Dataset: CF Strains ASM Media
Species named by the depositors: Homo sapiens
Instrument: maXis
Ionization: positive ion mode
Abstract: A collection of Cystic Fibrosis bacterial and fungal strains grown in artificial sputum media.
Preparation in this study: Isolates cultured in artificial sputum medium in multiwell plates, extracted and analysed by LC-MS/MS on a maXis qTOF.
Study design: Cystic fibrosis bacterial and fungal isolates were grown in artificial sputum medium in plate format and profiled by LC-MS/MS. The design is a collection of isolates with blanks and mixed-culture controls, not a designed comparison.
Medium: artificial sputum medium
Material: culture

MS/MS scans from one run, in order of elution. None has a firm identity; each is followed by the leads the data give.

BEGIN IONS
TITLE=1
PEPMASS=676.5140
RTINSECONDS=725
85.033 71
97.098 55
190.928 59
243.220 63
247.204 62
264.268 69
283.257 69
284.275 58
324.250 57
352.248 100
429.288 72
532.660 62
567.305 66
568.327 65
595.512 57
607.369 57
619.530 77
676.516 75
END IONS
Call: Best ion formula, uncertain: C40H70NO7+. Some main peaks are unassigned, so the spectrum may be mixed.

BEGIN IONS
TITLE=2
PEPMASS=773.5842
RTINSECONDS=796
157.087 11 C8H13O3+
184.074 100 C5H15NO4P+
186.080 13
219.174 15 C15H23O+
223.061 11 C11H11O5+
227.053 11
264.265 28
265.277 15
267.289 13
297.269 11
506.573 11
509.338 12 C24H50N2O7P+
574.557 21 C38H72NO2+
576.574 14 C38H74NO2+
631.567 23
633.572 20
634.577 17 C40H76NO4+
773.591 46
END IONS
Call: A weak lead: PC 34:3, C42H78NO8P, [M+NH4]+. A better scan would help confirm this.

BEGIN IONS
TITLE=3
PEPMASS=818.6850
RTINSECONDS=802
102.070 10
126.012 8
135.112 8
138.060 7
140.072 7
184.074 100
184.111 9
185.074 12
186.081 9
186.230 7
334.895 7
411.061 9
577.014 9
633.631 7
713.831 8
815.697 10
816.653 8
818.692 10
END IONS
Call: A weak lead: PC O-38:2, C46H90NO7P, [M+NH4]+. The selected precursor is its M+1 isotope peak.
